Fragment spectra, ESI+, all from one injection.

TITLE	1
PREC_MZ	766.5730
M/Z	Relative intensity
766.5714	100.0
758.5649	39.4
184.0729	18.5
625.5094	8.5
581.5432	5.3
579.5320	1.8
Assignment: The ion is C44H81NO7P+. Retention time: 6.2 min.

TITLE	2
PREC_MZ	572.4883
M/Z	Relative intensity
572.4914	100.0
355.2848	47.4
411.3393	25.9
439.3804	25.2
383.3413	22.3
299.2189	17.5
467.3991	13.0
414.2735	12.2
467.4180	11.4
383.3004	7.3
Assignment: Best ion formula, uncertain: C33H66NO6+. Class: Glycerolipids. (p = 0.79). Retention time: 7.3 min.
Annotated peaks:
- m/z 355.2848 C21H39O4+
- m/z 439.3804 C27H51O4+
- m/z 572.4914 C33H66NO6+ precursor

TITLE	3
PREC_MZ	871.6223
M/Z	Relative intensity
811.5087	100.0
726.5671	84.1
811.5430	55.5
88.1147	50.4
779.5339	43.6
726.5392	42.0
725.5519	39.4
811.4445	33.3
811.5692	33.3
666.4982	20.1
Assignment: Unknown. Retention time: 5.8 min.

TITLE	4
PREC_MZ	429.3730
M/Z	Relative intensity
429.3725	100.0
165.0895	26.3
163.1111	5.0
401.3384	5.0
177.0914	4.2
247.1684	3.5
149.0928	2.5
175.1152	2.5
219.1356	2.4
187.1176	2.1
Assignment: The ion is C29H49O2+. Retention time: 7.0 min.

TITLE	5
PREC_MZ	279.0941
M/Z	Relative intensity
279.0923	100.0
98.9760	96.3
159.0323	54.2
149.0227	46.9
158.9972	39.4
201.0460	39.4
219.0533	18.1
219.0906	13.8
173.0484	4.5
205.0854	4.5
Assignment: The ion is C18H16OP+. Much of the strong signal is not assigned to this ion. Retention time: 6.7 min.

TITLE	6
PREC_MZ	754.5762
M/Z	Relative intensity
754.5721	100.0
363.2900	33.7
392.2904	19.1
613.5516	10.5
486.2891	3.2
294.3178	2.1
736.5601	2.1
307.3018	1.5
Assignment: Tentatively the lipid PE O-38:4 (C43H80NO7P, [M+H]+). (p = 0.60). Retention time: 7.5 min.
Annotated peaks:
- m/z 307.3018 C21H39O+
- m/z 363.2900 C23H39O3+
- m/z 392.2904 C20H43NO4P+
- m/z 613.5516 C41H73O3+
- m/z 736.5601 C43H79NO6P+ (H2O lost)
- m/z 754.5721 C43H81NO7P+ precursor

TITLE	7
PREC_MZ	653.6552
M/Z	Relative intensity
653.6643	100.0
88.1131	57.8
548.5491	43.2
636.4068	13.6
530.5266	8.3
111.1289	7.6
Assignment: Small ions: 88.1131 C5H14N+. Formula candidates: C41H85N2O3+, score 0.24. Retention time: 7.5 min.

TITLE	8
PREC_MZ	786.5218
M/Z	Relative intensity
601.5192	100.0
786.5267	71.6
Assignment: Best ion formula, uncertain: C42H77NO10P+. (p = 0.68). Retention time: 5.6 min.
Annotated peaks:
- m/z 601.5192 C39H69O4+
- m/z 786.5267 C42H77NO10P+ precursor

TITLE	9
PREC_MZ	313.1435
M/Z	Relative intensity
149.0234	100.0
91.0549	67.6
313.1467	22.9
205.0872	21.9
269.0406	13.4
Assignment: Likely Benzyl butyl phthalate, CCCCOC(=O)c1ccccc1C(=O)OCc1ccccc1 or a close isomer (C19H20O4, [M+H]+). Class: Benzene and substituted derivatives. (p = 0.81). Retention time: 6.5 min.
Candidates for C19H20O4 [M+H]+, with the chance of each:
- Benzyl butyl phthalate, CCCCOC(=O)c1ccccc1C(=O)OCc1ccccc1 (0.45)
- not listed (0.55)
Annotated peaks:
- m/z 91.0549 C7H7+
- m/z 149.0234 C8H5O3+
- m/z 205.0872 C12H13O3+
- m/z 313.1467 C19H21O4+ precursor

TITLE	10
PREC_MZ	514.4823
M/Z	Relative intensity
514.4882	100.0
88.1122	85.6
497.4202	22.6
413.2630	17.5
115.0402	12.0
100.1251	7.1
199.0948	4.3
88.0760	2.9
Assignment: Small ions: 88.1122 C5H14N+. Formula candidates: C31H64NO4+, score 0.20. Retention time: 5.6 min.

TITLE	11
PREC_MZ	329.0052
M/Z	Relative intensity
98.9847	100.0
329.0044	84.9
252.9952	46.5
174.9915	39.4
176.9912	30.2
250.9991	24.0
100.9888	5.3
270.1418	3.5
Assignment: Best ion formula, uncertain: C9H19Cl3O4P+. The selected precursor is its M+2 isotope peak. Retention time: 6.6 min.

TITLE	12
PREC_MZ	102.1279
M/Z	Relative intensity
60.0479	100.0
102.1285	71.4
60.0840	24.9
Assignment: Best ion formula, uncertain: C6H16N+. Much of the strong signal is not assigned to this ion. Retention time: 6.5 min.

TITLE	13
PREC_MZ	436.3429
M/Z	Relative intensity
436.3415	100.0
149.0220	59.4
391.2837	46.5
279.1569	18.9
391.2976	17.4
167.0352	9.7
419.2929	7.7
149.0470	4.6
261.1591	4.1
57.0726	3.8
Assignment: Neutral losses: C2H7N to 391.2837. Retention time: 6.8 min.

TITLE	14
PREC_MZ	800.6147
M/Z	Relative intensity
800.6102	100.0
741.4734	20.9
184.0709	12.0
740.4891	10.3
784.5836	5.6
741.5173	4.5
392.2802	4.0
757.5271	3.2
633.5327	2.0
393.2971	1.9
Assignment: The ion is C45H87NO8P+. Retention time: 7.0 min.

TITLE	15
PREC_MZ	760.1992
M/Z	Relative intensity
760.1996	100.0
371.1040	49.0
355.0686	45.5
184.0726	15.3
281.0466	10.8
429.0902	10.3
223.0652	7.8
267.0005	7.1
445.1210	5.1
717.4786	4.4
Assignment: Likely siloxane background ion. A better scan would help confirm this. (p = 0.93). Retention time: 6.8 min.

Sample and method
Organism or sample type: Homo sapiens
Study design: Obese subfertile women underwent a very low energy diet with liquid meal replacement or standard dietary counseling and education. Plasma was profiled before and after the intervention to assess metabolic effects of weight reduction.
Material: plasma
Project: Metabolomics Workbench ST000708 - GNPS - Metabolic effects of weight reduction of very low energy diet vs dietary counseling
Tags: Metabolomics Workbench, ST000708, MS analysis
